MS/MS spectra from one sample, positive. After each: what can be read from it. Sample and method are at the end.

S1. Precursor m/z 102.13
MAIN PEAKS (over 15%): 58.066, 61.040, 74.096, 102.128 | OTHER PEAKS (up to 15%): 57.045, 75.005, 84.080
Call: Small ions: 58.066 C3H8N+. No confident formula. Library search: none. RT 124 s.

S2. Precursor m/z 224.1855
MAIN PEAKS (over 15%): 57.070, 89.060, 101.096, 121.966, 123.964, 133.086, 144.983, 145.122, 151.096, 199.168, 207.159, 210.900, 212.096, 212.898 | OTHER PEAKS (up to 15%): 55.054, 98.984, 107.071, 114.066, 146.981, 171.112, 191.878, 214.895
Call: No confident formula. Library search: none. RT 126 s.

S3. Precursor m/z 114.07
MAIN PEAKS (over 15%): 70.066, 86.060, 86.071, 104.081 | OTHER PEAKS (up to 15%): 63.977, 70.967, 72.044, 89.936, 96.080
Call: No confident formula. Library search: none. RT 125 s.

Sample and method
Organism or sample type: Homo sapiens
Acquired on: Q Exactive
Study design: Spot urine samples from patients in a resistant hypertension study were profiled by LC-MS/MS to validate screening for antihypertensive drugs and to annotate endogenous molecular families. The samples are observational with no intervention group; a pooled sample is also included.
This injection: clinical group: resistant hypertension patients; smoking: NonSmoker; method: pHILIC, Q Exactive, positive mode MS/MS; extract: chloroform/methanol/water (1:3:1); material: urine
Dataset: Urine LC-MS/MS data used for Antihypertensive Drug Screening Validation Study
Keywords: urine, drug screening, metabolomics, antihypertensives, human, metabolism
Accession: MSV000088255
